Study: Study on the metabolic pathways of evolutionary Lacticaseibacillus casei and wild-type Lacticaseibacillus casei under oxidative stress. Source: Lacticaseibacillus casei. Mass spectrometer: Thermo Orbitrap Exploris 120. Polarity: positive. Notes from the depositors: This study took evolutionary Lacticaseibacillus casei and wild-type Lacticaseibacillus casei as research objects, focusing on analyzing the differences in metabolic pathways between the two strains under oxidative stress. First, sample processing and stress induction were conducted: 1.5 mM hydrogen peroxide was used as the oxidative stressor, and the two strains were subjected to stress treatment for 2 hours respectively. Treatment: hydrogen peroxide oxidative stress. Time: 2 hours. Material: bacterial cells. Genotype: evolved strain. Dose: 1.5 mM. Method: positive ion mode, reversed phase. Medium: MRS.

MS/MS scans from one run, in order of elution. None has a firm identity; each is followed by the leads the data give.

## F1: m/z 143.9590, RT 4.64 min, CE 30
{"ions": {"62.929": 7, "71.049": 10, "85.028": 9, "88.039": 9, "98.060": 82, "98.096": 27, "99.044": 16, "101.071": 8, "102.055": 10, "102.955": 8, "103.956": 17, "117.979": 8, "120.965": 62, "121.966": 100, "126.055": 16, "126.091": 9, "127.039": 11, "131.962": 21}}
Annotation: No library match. No confident formula. The spectrum may be mixed.

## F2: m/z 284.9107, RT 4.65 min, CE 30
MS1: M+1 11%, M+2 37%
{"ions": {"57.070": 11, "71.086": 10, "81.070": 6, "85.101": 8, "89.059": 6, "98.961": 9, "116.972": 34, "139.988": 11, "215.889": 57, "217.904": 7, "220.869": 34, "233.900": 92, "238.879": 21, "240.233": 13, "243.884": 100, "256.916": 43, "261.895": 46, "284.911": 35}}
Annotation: Reads as inorganic or metal-containing ion.

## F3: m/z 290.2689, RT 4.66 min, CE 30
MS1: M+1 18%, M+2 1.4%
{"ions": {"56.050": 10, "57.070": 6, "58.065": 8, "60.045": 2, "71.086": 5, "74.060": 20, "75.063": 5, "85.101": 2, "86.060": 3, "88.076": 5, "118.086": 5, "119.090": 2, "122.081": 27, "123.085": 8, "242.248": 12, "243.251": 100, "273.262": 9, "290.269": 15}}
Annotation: Best ion formula, uncertain: C16H36NO3+. Much of the strong signal is not assigned to this ion.

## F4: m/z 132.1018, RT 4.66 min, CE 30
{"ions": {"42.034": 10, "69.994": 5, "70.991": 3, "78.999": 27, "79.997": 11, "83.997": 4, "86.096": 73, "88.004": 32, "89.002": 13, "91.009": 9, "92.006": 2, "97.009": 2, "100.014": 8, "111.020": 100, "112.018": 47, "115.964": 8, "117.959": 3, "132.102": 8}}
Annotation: Ion formula C6H14NO2+; adduct and structure open. Much of the strong signal is not assigned to this ion. The spectrum may be mixed.

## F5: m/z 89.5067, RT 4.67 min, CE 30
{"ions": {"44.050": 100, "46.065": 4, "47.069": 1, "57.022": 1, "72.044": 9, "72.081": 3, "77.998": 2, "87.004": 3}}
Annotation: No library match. No confident formula. The spectrum may be mixed.

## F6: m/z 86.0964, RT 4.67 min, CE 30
{"ions": {"43.054": [2, "C3H7+"], "44.050": [10, "C2H6N+"], "46.029": 3, "58.065": [2, "C3H8N+"], "69.034": 4, "69.070": [11, "C5H9+"], "86.096": [100, "C5H12N+ precursor"]}}
Annotation: C5H12N+; most likely C5H11N as [M+H]+. No structure assigned.
Possible structures for C5H11N [M+H]+ (probability): Piperidine, C1CCNCC1 (0.18) | 2-Methylpyrrolidine, CC1CCCN1 (0.03) | other (0.79)

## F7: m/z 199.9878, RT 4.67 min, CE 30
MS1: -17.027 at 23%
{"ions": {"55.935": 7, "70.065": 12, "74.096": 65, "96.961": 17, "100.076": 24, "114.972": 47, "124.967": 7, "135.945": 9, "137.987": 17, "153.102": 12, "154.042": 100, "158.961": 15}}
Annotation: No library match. No confident formula.

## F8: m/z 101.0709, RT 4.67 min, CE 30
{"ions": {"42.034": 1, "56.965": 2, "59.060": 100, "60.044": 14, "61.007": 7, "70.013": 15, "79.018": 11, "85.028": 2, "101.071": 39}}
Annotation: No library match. Tentative formulas, best first: C4H9N2O+, score 0.57. If right, neutral C4H8N2O, [M+H]+. If C4H9N2O+: fragments: 60.044 C2H6NO+, 59.060 C2H7N2+. Mass differences fit C2H2O to 59.060. The spectrum may be mixed.
